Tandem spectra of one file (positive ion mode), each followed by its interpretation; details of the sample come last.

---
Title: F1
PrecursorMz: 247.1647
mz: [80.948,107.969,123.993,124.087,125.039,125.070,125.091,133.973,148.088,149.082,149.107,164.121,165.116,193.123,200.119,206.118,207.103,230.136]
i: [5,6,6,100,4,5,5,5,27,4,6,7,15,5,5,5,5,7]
annotation: [null,null,null,"C6H10N3+ (loss of C6H9N3)",null,null,null,null,"C8H10N3+ (loss of C4H9N3)","C7H9N4+ (loss of C5H10N2)","C9H13N2+ (loss of C3H6N4)",null,null,null,null,null,null,null]
Call: Tentative composition C12H19N6+. A better scan would help confirm this. Confidence 0.80. Retention 8.4 min.

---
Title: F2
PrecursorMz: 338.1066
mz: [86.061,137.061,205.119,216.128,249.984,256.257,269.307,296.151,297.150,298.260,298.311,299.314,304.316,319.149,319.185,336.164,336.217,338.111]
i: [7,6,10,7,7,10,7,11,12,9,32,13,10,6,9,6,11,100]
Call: Fragments with one fitting formula: 137.061 C8H9O2+, 86.061 C4H8NO+. No confident formula. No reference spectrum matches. Retention 8.1 min.

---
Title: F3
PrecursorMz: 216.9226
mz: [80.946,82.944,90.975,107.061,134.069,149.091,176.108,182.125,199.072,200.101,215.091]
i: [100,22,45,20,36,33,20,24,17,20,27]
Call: Probably not a sample metabolite as such: salt cluster ion, C2O2ClF3Na3+. A better scan would help confirm this. Confidence 0.95. Retention 9.0 min.

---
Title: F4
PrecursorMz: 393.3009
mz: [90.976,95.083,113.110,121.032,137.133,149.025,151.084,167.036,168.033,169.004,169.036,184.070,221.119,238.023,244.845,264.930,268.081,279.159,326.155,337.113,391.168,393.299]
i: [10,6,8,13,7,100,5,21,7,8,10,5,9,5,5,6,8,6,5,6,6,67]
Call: Tentative composition C24H41O4+. Some main peaks are unassigned, so the spectrum may be mixed. Retention 8.2 min.

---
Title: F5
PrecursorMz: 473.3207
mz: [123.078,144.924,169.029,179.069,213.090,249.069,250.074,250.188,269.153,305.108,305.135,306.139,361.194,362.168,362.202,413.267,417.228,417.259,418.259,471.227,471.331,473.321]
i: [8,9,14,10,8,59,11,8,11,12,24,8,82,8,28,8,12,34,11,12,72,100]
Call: Tentative composition C29H46O3P+. A better scan would help confirm this. Retention 8.2 min.

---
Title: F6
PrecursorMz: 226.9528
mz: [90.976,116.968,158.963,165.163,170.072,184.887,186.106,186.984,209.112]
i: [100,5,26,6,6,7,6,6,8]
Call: Probably not a sample metabolite as such: salt cluster ion, C3HO4F3Na3+. Confidence 0.97. Retention 8.7 min.

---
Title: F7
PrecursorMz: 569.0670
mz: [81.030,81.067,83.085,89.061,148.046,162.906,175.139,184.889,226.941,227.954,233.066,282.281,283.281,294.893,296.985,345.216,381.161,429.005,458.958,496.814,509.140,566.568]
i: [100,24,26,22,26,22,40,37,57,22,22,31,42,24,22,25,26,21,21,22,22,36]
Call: Fragments with one fitting formula: 89.061 C4H9O2+, 83.085 C6H11+. Commonly read as 89.061 (polyethylene glycol unit), though other structures fit. No confident formula. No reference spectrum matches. Retention 8.6 min.

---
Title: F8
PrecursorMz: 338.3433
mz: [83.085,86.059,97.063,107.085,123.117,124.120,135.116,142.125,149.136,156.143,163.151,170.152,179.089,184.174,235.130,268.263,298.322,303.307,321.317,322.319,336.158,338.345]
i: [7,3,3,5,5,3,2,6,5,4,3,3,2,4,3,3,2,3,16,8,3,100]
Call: Likely the lipid FA 22:1 amide (C22H43NO, [M+H]+). Retention 8.3 min.

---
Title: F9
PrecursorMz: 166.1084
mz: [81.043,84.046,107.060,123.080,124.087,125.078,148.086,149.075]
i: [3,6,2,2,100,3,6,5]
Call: No confident formula. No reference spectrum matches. Retention 8.2 min.

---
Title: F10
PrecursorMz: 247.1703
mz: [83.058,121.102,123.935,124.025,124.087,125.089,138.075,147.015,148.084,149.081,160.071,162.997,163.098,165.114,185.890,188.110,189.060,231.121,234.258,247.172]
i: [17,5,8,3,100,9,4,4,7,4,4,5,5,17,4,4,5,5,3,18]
annotation: [null,"C9H13+ (loss of C7H10O2)",null,null,null,null,null,null,null,null,null,null,null,null,null,null,null,null,null,"precursor"]
Call: Tentative composition C16H23O2+. A better scan would help confirm this. Confidence 0.84. Retention 8.5 min.

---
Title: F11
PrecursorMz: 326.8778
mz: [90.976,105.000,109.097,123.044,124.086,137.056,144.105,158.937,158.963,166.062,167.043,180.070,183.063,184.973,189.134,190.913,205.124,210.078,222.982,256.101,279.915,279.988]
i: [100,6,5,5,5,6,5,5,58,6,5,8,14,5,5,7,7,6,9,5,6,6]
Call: Probably not a sample metabolite as such: salt cluster ion, C2H4O4Cl2F3Na3K+. A better scan would help confirm this. Confidence 0.89. Retention 9.1 min.

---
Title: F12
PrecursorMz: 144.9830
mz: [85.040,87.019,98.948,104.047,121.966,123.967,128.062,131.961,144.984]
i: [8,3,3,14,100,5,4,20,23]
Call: Tentative composition C5H2N2NaS+. A better scan would help confirm this. Some main peaks are unassigned, so the spectrum may be mixed. Retention 8.3 min.

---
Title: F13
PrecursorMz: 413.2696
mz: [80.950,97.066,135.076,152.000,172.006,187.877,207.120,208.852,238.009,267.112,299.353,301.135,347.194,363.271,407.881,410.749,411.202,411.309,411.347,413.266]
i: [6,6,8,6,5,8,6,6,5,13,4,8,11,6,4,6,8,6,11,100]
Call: Tentative composition C24H38NaO4+. A better scan would help confirm this. Retention 8.2 min.

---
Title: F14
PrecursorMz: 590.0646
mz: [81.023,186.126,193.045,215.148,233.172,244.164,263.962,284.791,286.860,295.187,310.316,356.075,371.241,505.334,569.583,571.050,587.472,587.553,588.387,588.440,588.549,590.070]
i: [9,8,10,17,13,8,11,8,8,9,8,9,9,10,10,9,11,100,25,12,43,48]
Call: Likely inorganic or metal-containing ion. A better scan would help confirm this. Confidence 0.77. Retention 8.7 min.

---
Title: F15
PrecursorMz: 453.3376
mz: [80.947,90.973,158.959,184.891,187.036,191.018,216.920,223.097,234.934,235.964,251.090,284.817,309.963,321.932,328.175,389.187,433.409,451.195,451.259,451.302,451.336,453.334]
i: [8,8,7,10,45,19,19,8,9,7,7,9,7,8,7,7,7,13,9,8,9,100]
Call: Tentative composition C30H45O3+. Retention 9.1 min.

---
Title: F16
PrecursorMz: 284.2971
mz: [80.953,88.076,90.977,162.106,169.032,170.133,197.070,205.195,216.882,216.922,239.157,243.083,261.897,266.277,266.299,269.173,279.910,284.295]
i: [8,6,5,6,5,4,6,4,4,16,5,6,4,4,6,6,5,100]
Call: Tentative composition C18H38NO+. A better scan would help confirm this. Retention 8.3 min.

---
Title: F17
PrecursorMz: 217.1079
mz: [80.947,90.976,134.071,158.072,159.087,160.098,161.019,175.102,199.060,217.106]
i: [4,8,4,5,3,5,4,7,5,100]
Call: Likely inorganic or metal-containing ion. A better scan would help confirm this. Confidence 0.75. Retention 9.0 min.

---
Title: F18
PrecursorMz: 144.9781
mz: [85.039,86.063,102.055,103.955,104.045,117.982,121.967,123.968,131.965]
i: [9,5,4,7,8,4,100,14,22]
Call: Likely inorganic or metal-containing ion. Confidence 0.80. Retention 8.4 min.

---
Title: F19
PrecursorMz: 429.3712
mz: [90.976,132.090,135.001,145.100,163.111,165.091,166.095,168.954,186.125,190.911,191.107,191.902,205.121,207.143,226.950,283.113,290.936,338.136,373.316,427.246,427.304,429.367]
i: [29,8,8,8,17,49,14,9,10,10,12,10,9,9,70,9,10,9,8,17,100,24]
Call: Ion formula C29H49O2+; adduct and structure open. A better scan would help confirm this. Some main peaks are unassigned, so the spectrum may be mixed. Retention 9.1 min.

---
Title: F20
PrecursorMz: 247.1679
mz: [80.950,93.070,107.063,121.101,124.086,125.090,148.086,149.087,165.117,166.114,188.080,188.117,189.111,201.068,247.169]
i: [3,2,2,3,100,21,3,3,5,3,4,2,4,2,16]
annotation: [null,null,null,null,"C6H10N3+ (loss of C6H9N3)",null,null,null,null,null,null,null,null,null,"precursor"]
Call: Tentative composition C12H19N6+. Confidence 0.74. Retention 9.0 min.

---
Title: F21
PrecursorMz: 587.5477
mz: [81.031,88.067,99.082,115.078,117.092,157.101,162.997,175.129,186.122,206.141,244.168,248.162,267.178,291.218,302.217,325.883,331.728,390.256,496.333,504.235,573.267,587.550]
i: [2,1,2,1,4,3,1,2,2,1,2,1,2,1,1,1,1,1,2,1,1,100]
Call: Ion formula C36H72N2NaO2+; adduct and structure open. This ion alone may not settle the call. Retention 8.9 min.

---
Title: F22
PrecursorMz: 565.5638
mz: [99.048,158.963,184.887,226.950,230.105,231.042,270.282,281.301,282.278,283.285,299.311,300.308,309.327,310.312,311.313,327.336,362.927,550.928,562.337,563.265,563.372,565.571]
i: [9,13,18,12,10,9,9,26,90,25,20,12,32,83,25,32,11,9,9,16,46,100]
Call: Tentative composition C36H73N2O2+. A better scan would help confirm this. Retention 8.8 min.

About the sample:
Source: Homo sapiens
Mass spectrometer: impact
Preparation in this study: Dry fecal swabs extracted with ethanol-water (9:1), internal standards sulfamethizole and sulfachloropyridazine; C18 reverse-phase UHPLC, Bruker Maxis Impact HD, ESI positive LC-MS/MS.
Material: feces
Extract: ethanol-water (9:1)
Method: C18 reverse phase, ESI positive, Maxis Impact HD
Time: day 18
Clinical group: healthy
Study: Malawi Legume Study
